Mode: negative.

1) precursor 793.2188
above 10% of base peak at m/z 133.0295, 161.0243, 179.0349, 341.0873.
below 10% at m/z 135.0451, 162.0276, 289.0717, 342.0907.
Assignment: Best ion formula, uncertain: C36H41O20-. Confidence 0.79. CE 27.5.
Assigned peaks: 133.0295 C8H5O2-; 135.0451 C8H7O2-; 161.0243 C9H5O3-; 179.0349 C9H7O4-; 289.0717 C15H13O6-; 341.0873 C15H17O9-

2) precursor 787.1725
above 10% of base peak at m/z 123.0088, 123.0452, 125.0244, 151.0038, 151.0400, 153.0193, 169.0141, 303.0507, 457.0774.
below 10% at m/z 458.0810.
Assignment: C36H35O20-; most likely C36H36O20 as [M-H]-. No structure assigned. Confidence 0.72. CE 27.5.
Assigned peaks: 123.0452 C7H7O2-; 125.0244 C6H5O3-; 151.0400 C8H7O3-; 153.0193 C7H5O4-; 169.0141 C7H5O5-; 303.0507 C15H11O7-; 457.0774 C22H17O11-

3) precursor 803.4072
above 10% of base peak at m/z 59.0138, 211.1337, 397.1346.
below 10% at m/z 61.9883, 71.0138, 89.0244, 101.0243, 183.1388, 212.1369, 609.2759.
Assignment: C39H63O17-; most likely C39H64O17 as [M-H]-. No structure assigned. Confidence 0.87. CE 27.5.
Assigned peaks: 59.0138 C2H3O2-; 71.0138 C3H3O2-; 89.0244 C3H5O3-; 101.0243 C4H5O3-; 183.1388 C11H19O2-; 211.1337 C12H19O3-; 397.1346 C15H25O12-; 609.2759 C27H45O15- (loss of C12H18O2)

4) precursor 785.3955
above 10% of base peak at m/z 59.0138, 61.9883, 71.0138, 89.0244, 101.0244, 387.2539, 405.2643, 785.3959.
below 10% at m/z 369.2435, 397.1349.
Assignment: Low-mass fragments fit 101.0244 C4H5O3-, 89.0244 C3H5O3-, 71.0138 C3H3O2-, 59.0138 C2H3O2-. Commonly read as 89.0244 (lactate), though other structures fit. CE 27.5.

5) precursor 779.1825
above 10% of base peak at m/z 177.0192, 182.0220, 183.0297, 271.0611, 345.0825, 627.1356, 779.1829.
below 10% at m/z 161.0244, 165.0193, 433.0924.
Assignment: Best ion formula, uncertain: C38H35O18-. Confidence 0.82. CE 27.5.
Assigned peaks: 161.0244 C9H5O3-; 165.0193 C8H5O4-; 177.0192 C9H5O4-; 182.0220 C8H6O5-•; 183.0297 C8H7O5-; 271.0611 C15H11O5-; 345.0825 C14H17O10-; 433.0924 C24H17O8-; 627.1356 C30H27O15- (loss of C8H8O3); 779.1829 C38H35O18- precursor

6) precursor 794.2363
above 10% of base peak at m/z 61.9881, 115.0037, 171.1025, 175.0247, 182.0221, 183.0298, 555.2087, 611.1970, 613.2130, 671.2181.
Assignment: Low-mass fragments fit 115.0037 C4H3O4-. CE 27.5.

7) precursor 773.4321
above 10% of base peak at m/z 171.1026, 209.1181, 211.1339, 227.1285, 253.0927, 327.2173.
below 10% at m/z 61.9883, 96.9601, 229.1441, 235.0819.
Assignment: Best ion formula, uncertain: C39H65O15-. Confidence 0.59. CE 27.5.
Assigned peaks: 171.1026 C9H15O3-; 209.1181 C12H17O3-; 211.1339 C12H19O3-; 227.1285 C12H19O4-; 229.1441 C12H21O4-; 235.0819 C9H15O7-; 253.0927 C9H17O8-; 327.2173 C18H31O5-

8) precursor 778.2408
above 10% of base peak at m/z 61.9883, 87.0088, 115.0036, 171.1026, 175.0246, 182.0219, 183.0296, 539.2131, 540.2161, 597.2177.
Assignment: Low-mass fragments fit 115.0036 C4H3O4-, 87.0088 C3H3O3-. CE 27.5.

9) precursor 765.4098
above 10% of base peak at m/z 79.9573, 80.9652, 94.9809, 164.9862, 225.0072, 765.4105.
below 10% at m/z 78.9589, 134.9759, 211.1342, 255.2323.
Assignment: Best ion formula, uncertain: C37H65O14S-. Confidence 0.50. CE 27.5.
Assigned peaks: 80.9652 HO3S-; 94.9809 CH3O3S-; 134.9759 C3H3O4S-; 164.9862 C4H5O5S-; 211.1342 C12H19O3-; 225.0072 C6H9O7S-; 765.4105 C37H65O14S- precursor

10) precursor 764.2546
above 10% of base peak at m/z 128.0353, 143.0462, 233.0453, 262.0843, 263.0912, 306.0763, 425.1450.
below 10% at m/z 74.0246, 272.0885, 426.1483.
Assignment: Low-mass fragments fit 143.0462 C5H7N2O3-, 128.0353 C5H6NO3-, 74.0246 C2H4NO2-. CE 27.5.

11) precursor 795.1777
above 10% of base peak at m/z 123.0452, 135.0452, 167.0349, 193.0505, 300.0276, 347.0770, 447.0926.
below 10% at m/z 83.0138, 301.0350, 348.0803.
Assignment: Low-mass fragments fit 123.0452 C7H7O2-, 83.0138 C4H3O2-. CE 27.5.

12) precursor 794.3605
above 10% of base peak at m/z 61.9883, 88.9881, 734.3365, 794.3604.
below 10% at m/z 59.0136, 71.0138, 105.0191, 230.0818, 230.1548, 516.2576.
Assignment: Low-mass fragments fit 105.0191 C3H5O4-, 71.0138 C3H3O2-, 59.0136 C2H3O2-. CE 27.5.

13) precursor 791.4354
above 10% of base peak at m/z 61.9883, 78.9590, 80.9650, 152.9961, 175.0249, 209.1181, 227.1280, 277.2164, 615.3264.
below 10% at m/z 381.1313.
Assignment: No annotation. CE 27.5.

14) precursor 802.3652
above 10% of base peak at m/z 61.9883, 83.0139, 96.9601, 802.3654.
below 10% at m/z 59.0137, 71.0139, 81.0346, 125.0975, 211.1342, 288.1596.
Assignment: Low-mass fragments fit 125.0975 C8H13O-, 83.0139 C4H3O2-, 81.0346 C5H5O-, 71.0139 C3H3O2-, 59.0137 C2H3O2-. CE 27.5.

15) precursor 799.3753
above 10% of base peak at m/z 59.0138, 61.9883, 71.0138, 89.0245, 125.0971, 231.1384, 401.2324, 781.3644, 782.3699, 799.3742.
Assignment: Mass differences fit H2O to 781.3644. Low-mass fragments fit 89.0245 C3H5O3-, 71.0138 C3H3O2-, 59.0138 C2H3O2-. Commonly read as 89.0245 (lactate), though other structures fit. CE 27.5.

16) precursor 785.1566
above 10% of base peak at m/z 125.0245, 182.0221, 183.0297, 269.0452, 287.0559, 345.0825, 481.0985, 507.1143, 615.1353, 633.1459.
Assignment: Best ion formula, uncertain: C36H33O20-. Confidence 0.88. CE 27.5.
Assigned peaks: 125.0245 C6H5O3-; 182.0221 C8H6O5-•; 183.0297 C8H7O5-; 269.0452 C15H9O5-; 287.0559 C15H11O6-; 345.0825 C14H17O10-; 481.0985 C21H21O13-; 507.1143 C23H23O13-; 615.1353 C29H27O15- (loss of C7H6O5); 633.1459 C29H29O16- (loss of C7H4O4)

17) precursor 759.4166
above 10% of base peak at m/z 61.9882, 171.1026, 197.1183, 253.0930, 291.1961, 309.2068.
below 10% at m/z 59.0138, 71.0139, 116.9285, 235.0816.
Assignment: Best ion formula, uncertain: C38H63O15-. Confidence 0.51. CE 27.5.
Assigned peaks: 59.0138 C2H3O2-; 71.0139 C3H3O2-; 171.1026 C9H15O3-; 197.1183 C11H17O3-; 253.0930 C9H17O8-; 291.1961 C18H27O3-; 309.2068 C18H29O4-

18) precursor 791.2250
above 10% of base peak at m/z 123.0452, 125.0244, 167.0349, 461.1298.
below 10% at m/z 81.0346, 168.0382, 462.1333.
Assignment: Best ion formula, uncertain: C33H43O22-. Confidence 0.79. CE 27.5.
Assigned peaks: 81.0346 C5H5O-; 123.0452 C7H7O2-; 125.0244 C6H5O3-; 167.0349 C8H7O4-; 461.1298 C19H25O13-

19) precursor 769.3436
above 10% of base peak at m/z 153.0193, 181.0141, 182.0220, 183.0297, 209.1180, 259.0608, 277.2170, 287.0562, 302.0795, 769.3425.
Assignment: No confident match or formula. CE 27.5.

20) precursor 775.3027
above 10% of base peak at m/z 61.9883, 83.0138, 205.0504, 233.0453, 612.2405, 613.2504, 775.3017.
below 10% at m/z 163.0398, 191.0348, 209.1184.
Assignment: Mass differences fit C6H10O5 to 613.2504. Low-mass fragments fit 83.0138 C4H3O2-. CE 27.5.

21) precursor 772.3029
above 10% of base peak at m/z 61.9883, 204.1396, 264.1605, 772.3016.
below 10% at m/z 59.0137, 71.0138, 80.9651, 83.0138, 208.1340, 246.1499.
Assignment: Best ion formula, uncertain: C43H43ClN7O5-. Confidence 0.58. CE 27.5.
Assigned peaks: 59.0137 C2H3O2-; 71.0138 C3H3O2-; 83.0138 C4H3O2-; 204.1396 C13H18NO-; 772.3016 C43H43ClN7O5- precursor

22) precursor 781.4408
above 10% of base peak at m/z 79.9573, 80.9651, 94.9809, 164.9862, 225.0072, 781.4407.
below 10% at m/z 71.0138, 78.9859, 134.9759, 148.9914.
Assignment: A weak lead: SQDG 29:1;O2, C38H70O14S, [M-H]-. Confidence 0.51. CE 27.5.
Assigned peaks: 71.0138 C3H3O2-; 78.9859 CH3O2S-; 80.9651 HO3S-; 94.9809 CH3O3S-; 134.9759 C3H3O4S-; 148.9914 C4H5O4S-; 164.9862 C4H5O5S-; 225.0072 C6H9O7S-; 781.4407 C38H69O14S- precursor

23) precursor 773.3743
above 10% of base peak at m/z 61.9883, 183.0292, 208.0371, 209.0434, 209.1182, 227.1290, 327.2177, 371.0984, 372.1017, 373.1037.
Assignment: Unknown. CE 27.5.

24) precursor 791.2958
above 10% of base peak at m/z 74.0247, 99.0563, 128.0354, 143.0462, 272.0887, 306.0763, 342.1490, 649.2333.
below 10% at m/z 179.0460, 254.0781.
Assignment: Low-mass fragments fit 143.0462 C5H7N2O3-, 128.0354 C5H6NO3-, 99.0563 C4H7N2O-, 74.0247 C2H4NO2-. Commonly read as 74.0247 (glycinate), though other structures fit. CE 27.5.

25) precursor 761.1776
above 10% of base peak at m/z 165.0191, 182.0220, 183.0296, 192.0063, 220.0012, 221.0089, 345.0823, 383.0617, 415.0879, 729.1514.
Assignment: Best ion formula, uncertain: C31H37O22-. Confidence 0.57. CE 27.5.
Assigned peaks: 165.0191 C8H5O4-; 182.0220 C8H6O5-•; 183.0296 C8H7O5-; 345.0823 C14H17O10-; 383.0617 C16H15O11-; 415.0879 C17H19O12-; 729.1514 C30H33O21- (loss of CH4O)

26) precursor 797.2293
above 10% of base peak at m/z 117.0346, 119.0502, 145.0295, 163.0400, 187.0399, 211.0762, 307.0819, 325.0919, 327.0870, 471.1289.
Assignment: Best ion formula, uncertain: C39H41O18-. Confidence 0.81. CE 27.5.
Assigned peaks: 117.0346 C8H5O-; 119.0502 C8H7O-; 145.0295 C9H5O2-; 163.0400 C9H7O3-; 187.0399 C11H7O3-; 211.0762 C14H11O2-; 307.0819 C15H15O7-; 327.0870 C18H15O6-; 471.1289 C24H23O10-

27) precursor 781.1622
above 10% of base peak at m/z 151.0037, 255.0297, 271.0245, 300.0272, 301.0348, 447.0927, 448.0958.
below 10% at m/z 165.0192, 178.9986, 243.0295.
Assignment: Best ion formula, uncertain: C37H33O19-. Confidence 0.82. CE 27.5.
Assigned peaks: 165.0192 C8H5O4-; 243.0295 C13H7O5-; 300.0272 C15H8O7-•; 301.0348 C15H9O7-; 447.0927 C21H19O11-

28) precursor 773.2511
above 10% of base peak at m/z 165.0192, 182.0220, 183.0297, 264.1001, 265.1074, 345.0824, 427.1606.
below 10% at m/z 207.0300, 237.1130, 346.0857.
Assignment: Best ion formula, uncertain: C34H45O20-. Confidence 0.85. CE 27.5.
Assigned peaks: 165.0192 C8H5O4-; 182.0220 C8H6O5-•; 183.0297 C8H7O5-; 207.0300 C10H7O5-; 237.1130 C13H17O4-; 264.1001 C14H16O5-•; 345.0824 C14H17O10-; 427.1606 C20H27O10-

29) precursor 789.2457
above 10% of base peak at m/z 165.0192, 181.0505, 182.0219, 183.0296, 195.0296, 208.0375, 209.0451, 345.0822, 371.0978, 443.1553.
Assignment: Best ion formula, uncertain: C34H45O21-. Confidence 0.88. CE 27.5.
Assigned peaks: 165.0192 C8H5O4-; 181.0505 C9H9O4-; 182.0219 C8H6O5-•; 183.0296 C8H7O5-; 195.0296 C9H7O5-; 208.0375 C10H8O5-•; 209.0451 C10H9O5-; 345.0822 C14H17O10-; 371.0978 C16H19O10-; 443.1553 C20H27O11-

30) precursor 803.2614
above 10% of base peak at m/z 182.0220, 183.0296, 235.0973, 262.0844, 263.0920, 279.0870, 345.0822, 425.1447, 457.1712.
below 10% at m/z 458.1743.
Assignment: Best ion formula, uncertain: C35H47O21-. Confidence 0.60. CE 27.5.
Assigned peaks: 182.0220 C8H6O5-•; 183.0296 C8H7O5-; 235.0973 C13H15O4-; 262.0844 C14H14O5-•; 263.0920 C14H15O5-; 279.0870 C14H15O6-; 345.0822 C14H17O10-; 425.1447 C20H25O10-; 457.1712 C21H29O11-

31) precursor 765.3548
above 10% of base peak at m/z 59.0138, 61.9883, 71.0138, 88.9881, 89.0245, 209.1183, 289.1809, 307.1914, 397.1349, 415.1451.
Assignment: Best ion formula, uncertain: C35H57O18-. Confidence 0.63. CE 27.5.
Assigned peaks: 59.0138 C2H3O2-; 71.0138 C3H3O2-; 88.9881 C2HO4-; 89.0245 C3H5O3-; 209.1183 C12H17O3-; 289.1809 C18H25O3-; 307.1914 C18H27O4-; 397.1349 C15H25O12-; 415.1451 C15H27O13-

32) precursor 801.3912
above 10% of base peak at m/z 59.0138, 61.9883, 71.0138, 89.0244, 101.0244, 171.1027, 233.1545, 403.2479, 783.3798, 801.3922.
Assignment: Best ion formula, uncertain: C39H61O17-. Confidence 0.56. CE 27.5.
Assigned peaks: 59.0138 C2H3O2-; 71.0138 C3H3O2-; 89.0244 C3H5O3-; 101.0244 C4H5O3-; 171.1027 C9H15O3-; 233.1545 C15H21O2-; 783.3798 C39H59O16- (loss of H2O); 801.3922 C39H61O17- precursor

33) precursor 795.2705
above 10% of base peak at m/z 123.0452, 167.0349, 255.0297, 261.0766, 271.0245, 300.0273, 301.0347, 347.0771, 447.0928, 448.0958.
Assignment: Low-mass fragments fit 123.0452 C7H7O2-. CE 27.5.

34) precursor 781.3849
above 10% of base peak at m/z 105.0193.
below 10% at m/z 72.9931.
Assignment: Low-mass fragments fit 105.0193 C3H5O4-, 72.9931 C2HO3-. CE 27.5.

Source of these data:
Organism listed for the study: Pleuropterus multiflorus
MS platform: Q Exactive
Dataset: Reference metabolome of Pleuropterus multiflorus, several tissues, redundant spectra removed
